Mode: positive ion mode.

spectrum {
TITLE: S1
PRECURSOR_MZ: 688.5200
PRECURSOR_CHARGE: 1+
89.060 : 10000 (C4H9O2+)
133.086 : 5190 (C6H13O3+)
57.070 : 2576 (C4H9+)
71.086 : 2269 (C5H11+)
177.112 : 1774 (C8H17O4+)
85.101 : 1763 (C6H13+)
73.065 : 953 (C4H9O+)
87.044 : 831 (C4H7O2+)
117.091 : 765 (C6H13O2+)
257.246 : 375
97.101 : 285
213.223 : 217
131.070 : 204
402.124 : 200
}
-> Tentatively CCCCCCCCCCCCOCCOCCOCCOCCOCCOCCOCCOCCOCCOCCOCCO or a related isomer (C34H70O12, [M+NH4]+). Estimated probability 0.57. Retention 413 s.
Candidates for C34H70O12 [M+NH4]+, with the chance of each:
- 0.57 CCCCCCCCCCCCOCCOCCOCCOCCOCCOCCOCCOCCOCCOCCOCCO
- 0.43 something else

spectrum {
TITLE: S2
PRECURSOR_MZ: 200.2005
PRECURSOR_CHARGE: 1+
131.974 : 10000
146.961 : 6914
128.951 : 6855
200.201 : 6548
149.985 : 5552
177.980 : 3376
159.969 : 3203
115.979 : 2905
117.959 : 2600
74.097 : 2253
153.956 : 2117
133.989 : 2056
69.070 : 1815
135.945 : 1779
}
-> Tentative composition C12H26NO+. This spectrum alone may not be enough to confirm it. Much of the strong signal is not assigned to this ion. Retention 413 s.

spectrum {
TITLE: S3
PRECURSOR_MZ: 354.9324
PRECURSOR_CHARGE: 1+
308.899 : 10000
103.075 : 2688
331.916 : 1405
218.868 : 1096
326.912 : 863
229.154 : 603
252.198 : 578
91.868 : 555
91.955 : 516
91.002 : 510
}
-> Likely inorganic or metal-containing ion. Estimated probability 0.80. Retention 413 s.

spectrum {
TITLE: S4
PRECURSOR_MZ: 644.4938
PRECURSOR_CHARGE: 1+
89.060 : 10000 (C4H9O2+)
133.086 : 5366 (C6H13O3+)
71.086 : 2490 (C5H11+)
57.070 : 1964 (C4H9+)
85.101 : 1959 (C6H13+)
177.112 : 1523 (C8H17O4+)
73.065 : 795 (C4H9O+)
117.091 : 739 (C6H13O2+)
257.247 : 540 (C16H33O2+)
87.044 : 502 (C4H7O2+)
111.117 : 302
97.101 : 292
131.070 : 275
605.896 : 217
}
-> Tentatively CCCCCCCCCCCCOCCOCCOCCOCCOCCOCCOCCOCCOCCOCCO or a related isomer (C32H66O11, [M+NH4]+). Estimated probability 0.54. Retention 414 s.
Candidates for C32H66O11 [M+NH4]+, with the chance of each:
- 0.54 CCCCCCCCCCCCOCCOCCOCCOCCOCCOCCOCCOCCOCCOCCO
- 0.46 something else

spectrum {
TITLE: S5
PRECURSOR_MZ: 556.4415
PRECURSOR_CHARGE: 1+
89.060 : 10000 (C4H9O2+)
133.086 : 5112 (C6H13O3+)
71.086 : 2812 (C5H11+)
57.070 : 2722 (C4H9+)
85.101 : 2295 (C6H13+)
177.112 : 1913 (C8H17O4+)
73.065 : 760 (C4H9O+)
539.417 : 593 (C28H59O9+ (NH3 lost))
117.091 : 576 (C6H13O2+)
87.044 : 569 (C4H7O2+)
257.248 : 488 (C16H33O2+)
97.101 : 466 (C7H13+)
371.228 : 460 (C16H35O9+)
99.117 : 244
}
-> Likely Octaethylene glycol monododecyl ether, CCCCCCCCCCCCOCCOCCOCCOCCOCCOCCOCCOCCO or a close isomer (C28H58O9, [M+NH4]+). Class: Organooxygen compounds. Estimated probability 0.74. Retention 416 s.
Candidates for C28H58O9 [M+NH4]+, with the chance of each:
- 0.74 Octaethylene glycol monododecyl ether, CCCCCCCCCCCCOCCOCCOCCOCCOCCOCCOCCOCCO
- 0.26 something else

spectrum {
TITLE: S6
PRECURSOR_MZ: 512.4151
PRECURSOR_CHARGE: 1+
89.060 : 10000 (C4H9O2+)
133.086 : 5205 (C6H13O3+)
71.086 : 2637 (C5H11+)
57.070 : 2446 (C4H9+)
85.101 : 2098 (C6H13+)
177.112 : 1409 (C8H17O4+)
495.390 : 759 (C26H55O8+ (NH3 lost))
73.065 : 750 (C4H9O+)
327.200 : 721 (C14H31O8+)
257.248 : 539 (C16H33O2+)
97.101 : 421 (C7H13+)
87.044 : 373
111.116 : 348
107.070 : 210
}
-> Tentatively Dodecylheptaglycol, CCCCCCCCCCCCOCCOCCOCCOCCOCCOCCOCCO or a related isomer (C26H54O8, [M+NH4]+). Class: Organooxygen compounds. Estimated probability 0.54. Retention 416 s.
Candidates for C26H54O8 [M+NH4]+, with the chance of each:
- 0.54 Dodecylheptaglycol, CCCCCCCCCCCCOCCOCCOCCOCCOCCOCCOCCO
- 0.46 something else

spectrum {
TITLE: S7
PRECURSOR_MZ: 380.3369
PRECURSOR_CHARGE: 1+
89.060 : 10000
133.086 : 4102
363.311 : 2920 (C20H43O5+ (NH3 lost))
57.070 : 2566 (C4H9+)
71.086 : 2479 (C5H11+)
195.123 : 2219 (C8H19O5+)
85.101 : 1785 (C6H13+)
177.112 : 905
107.070 : 489 (C4H11O3+)
73.065 : 294
85.078 : 221
84.941 : 211
99.117 : 188
97.101 : 183
}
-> Likely 3,6,9,12-Tetraoxatetracosan-1-ol, CCCCCCCCCCCCOCCOCCOCCOCCO or a close isomer (C20H42O5, [M+NH4]+). Class: Organooxygen compounds. Estimated probability 0.80. Retention 419 s.
Candidates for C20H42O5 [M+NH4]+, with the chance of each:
- 0.80 3,6,9,12-Tetraoxatetracosan-1-ol, CCCCCCCCCCCCOCCOCCOCCOCCO
- 0.05 2-[2-[2-[2-(5-methylundecoxy)ethoxy]ethoxy]ethoxy]ethanol, CCCCCCC(C)CCCCOCCOCCOCCOCCO
- 0.15 something else

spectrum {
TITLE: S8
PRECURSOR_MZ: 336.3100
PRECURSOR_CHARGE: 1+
89.060 : 10000
151.097 : 5015 (C6H15O4+)
133.086 : 2142
85.101 : 2106 (C6H13+)
57.070 : 952 (C4H9+)
71.086 : 855 (C5H11+)
319.284 : 776 (C18H39O4+ (NH3 lost))
289.088 : 715
209.790 : 612
80.948 : 600
177.063 : 583
307.737 : 577
194.179 : 542
}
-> Tentatively Triethylene Glycol Monododecyl Ether, CCCCCCCCCCCCOCCOCCOCCO or a related isomer (C18H38O4, [M+NH4]+). Estimated probability 0.70. Retention 421 s.
Candidates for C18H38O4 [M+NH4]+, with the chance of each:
- 0.70 Triethylene Glycol Monododecyl Ether, CCCCCCCCCCCCOCCOCCOCCO
- 0.06 2-[2-[2-(10-methylundecoxy)ethoxy]ethoxy]ethanol, CC(C)CCCCCCCCCOCCOCCOCCO
- 0.05 2-[2-[2-(3-methylundecoxy)ethoxy]ethoxy]ethanol, CCCCCCCCC(C)CCOCCOCCOCCO
- 0.04 2-[2-[2-(9-methylundecoxy)ethoxy]ethoxy]ethanol, CCC(C)CCCCCCCCOCCOCCOCCO
- 0.03 2-[2-[2-(5-methylundecoxy)ethoxy]ethoxy]ethanol, CCCCCCC(C)CCCCOCCOCCOCCO
- 0.12 something else

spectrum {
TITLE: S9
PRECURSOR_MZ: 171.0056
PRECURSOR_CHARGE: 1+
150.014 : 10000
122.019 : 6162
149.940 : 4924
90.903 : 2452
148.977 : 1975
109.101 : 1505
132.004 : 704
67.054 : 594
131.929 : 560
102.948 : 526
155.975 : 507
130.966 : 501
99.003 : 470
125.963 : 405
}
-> Tentative composition C8H4NaO3+. This ion alone may not settle the call. Much of the strong signal is not assigned to this ion. Retention 421 s.

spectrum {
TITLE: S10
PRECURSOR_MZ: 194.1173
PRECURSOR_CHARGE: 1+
194.117 : 10000 (precursor)
135.044 : 5420 (C8H7O2+ (C3H9N lost))
58.066 : 1637 (C3H8N+)
125.964 : 600
155.975 : 589
112.966 : 515
107.049 : 377 (C7H7O+ (C4H9NO lost))
130.977 : 346
178.990 : 232
129.979 : 189
111.968 : 180
89.060 : 134
138.066 : 134
102.948 : 116
}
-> Ion formula C11H16NO2+; adduct and structure open. This scan alone may not settle the call. Estimated probability 0.95. Retention 422 s.

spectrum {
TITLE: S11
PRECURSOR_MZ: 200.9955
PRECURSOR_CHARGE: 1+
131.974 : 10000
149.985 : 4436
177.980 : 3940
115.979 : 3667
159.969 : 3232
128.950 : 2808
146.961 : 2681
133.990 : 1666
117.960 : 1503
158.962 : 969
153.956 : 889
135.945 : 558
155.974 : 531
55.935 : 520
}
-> Likely inorganic or metal-containing ion. Estimated probability 0.80. Retention 422 s.

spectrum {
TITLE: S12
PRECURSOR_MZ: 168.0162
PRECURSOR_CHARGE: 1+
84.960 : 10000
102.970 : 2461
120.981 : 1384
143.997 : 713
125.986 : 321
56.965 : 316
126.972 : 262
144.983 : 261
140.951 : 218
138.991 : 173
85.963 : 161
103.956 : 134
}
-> Likely inorganic or metal-containing ion. Estimated probability 0.80. Retention 423 s.

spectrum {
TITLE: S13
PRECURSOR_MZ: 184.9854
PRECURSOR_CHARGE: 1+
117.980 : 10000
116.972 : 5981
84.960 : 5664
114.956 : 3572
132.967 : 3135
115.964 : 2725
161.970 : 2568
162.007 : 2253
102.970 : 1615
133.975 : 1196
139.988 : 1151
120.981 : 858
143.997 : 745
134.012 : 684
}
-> Likely inorganic or metal-containing ion. Estimated probability 0.80. Retention 423 s.

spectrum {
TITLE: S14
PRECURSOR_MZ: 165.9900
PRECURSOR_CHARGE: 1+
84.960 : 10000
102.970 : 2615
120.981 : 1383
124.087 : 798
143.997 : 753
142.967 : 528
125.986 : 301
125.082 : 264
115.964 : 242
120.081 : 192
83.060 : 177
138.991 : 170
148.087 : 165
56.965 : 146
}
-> Likely inorganic or metal-containing ion. This scan alone may not settle the call. Estimated probability 0.52. Retention 424 s.

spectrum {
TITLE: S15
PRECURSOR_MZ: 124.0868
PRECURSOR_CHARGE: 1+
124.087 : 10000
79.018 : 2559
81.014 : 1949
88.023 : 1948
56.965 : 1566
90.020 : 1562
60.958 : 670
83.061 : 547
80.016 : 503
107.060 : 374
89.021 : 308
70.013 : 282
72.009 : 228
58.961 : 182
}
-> Tentative composition C6H10N3+. Retention 425 s.

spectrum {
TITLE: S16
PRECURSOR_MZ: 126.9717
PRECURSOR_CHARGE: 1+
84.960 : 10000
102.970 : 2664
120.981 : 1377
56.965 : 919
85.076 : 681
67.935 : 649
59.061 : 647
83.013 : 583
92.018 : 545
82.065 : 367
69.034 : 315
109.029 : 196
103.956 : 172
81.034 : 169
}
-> Likely inorganic or metal-containing ion. Estimated probability 0.80. Retention 425 s.

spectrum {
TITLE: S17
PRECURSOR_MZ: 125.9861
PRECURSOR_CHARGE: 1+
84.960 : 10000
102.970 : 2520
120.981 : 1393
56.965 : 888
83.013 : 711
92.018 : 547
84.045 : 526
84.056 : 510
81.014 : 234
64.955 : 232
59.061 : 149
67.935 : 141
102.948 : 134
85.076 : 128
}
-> Likely calcium adduct ion: CaC3H4NO2+. Estimated probability 0.65. Retention 430 s.

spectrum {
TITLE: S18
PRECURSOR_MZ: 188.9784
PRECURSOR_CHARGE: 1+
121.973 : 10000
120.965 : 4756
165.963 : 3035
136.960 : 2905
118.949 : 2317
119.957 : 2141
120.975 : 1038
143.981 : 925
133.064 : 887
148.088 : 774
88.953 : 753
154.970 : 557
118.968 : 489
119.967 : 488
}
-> Likely inorganic or metal-containing ion. Estimated probability 0.80. Retention 431 s.

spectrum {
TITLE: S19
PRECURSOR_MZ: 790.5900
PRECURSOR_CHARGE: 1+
89.060 : 10000 (C4H9O2+)
133.086 : 4592 (C6H13O3+)
71.086 : 1600 (C5H11+)
85.101 : 1581 (C6H13+)
87.044 : 1531 (C4H7O2+)
57.070 : 1042 (C4H9+)
177.113 : 936 (C8H17O4+)
299.221 : 765 (C17H31O4+)
114.902 : 748
323.960 : 735
119.022 : 653
117.091 : 646 (C6H13O2+)
}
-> Ion C39H84NO14+, likely [M+NH4]+ of C39H80O14; structure open. Class: Organooxygen compounds. Estimated probability 0.87. Retention 432 s.
Candidates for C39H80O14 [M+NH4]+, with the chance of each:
- 0.26 CCCCCCCCCCCCCOCCOCCOCCOCCOCCOCCOCCOCCOCCOCCOCCOCCOCCO
- 0.05 CC(C)CCCCCCCCCCOCCOCCOCCOCCOCCOCCOCCOCCOCCOCCOCCOCCOCCO
- 0.69 something else

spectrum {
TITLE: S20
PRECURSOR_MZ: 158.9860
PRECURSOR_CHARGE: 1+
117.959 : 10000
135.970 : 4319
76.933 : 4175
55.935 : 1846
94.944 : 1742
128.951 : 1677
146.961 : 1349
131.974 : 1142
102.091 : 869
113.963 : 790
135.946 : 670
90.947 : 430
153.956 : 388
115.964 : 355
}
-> Likely inorganic or metal-containing ion. Estimated probability 0.80. Retention 434 s.

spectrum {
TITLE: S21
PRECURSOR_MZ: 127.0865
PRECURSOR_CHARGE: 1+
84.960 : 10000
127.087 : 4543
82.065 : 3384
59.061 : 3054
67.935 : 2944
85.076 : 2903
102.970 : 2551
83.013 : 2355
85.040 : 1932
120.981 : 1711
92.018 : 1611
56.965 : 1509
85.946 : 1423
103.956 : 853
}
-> Ion C6H11N2O+, likely [M+H]+ of C6H10N2O; structure open. Retention 434 s.

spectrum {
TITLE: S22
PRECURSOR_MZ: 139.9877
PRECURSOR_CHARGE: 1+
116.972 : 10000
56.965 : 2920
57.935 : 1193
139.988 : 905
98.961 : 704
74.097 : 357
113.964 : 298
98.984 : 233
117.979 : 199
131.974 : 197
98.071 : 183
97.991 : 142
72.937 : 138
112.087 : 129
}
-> Likely inorganic or metal-containing ion. Estimated probability 0.80. Retention 435 s.

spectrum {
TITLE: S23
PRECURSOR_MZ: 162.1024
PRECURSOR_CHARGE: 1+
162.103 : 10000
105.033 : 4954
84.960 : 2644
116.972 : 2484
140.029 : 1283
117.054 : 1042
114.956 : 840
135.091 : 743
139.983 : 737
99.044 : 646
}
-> Mass differences fit HCN to 135.091. Low-mass fragments fit 135.091 C8H11N2+. No confident formula. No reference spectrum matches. Retention 435 s.

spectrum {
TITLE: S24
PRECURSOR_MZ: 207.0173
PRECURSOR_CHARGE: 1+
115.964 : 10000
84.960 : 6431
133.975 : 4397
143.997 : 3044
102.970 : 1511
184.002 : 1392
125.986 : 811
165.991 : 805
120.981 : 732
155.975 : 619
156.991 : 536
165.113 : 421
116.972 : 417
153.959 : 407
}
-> Likely inorganic or metal-containing ion. Estimated probability 0.80. Retention 436 s.

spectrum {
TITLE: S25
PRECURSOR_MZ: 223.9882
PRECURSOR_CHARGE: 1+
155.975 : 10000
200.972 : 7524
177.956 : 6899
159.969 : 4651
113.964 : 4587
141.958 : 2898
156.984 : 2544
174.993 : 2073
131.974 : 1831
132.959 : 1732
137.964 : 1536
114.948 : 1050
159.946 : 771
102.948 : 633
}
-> Likely inorganic or metal-containing ion. Estimated probability 0.80. Retention 436 s.

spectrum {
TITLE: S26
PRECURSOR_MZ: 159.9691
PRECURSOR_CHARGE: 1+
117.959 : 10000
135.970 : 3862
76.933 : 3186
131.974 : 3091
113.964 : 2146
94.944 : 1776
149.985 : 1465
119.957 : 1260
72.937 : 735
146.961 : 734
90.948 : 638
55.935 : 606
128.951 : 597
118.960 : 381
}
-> Likely inorganic or metal-containing ion. Estimated probability 0.80. Retention 438 s.

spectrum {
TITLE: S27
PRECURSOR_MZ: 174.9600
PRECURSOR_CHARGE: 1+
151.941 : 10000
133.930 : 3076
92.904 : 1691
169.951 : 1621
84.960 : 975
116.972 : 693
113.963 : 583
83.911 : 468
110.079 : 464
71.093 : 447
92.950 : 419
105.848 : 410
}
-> Likely inorganic or metal-containing ion. Estimated probability 0.80. Retention 439 s.

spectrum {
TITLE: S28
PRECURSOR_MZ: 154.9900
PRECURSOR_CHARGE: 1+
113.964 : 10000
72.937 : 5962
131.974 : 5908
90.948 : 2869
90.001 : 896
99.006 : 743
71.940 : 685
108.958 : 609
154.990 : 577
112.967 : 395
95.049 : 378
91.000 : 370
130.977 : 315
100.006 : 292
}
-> Likely inorganic or metal-containing ion. Estimated probability 0.80. Retention 439 s.

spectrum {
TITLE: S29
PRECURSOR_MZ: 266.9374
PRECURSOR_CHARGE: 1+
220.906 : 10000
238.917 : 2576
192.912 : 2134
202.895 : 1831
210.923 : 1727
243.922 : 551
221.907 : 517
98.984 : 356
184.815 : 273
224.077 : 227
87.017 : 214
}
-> Likely inorganic or metal-containing ion. Estimated probability 0.80. Retention 439 s.

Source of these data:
Source: Homo sapiens
Mass spectrometer: Q Exactive
Study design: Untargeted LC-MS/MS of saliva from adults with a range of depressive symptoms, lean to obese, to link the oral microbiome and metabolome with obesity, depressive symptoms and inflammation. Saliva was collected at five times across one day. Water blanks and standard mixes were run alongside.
This injection: extract: 80% methanol; material: saliva; time: 10:00 h
Data set: SEED - Saliva Dataset
Keywords: saliva, human, SEED
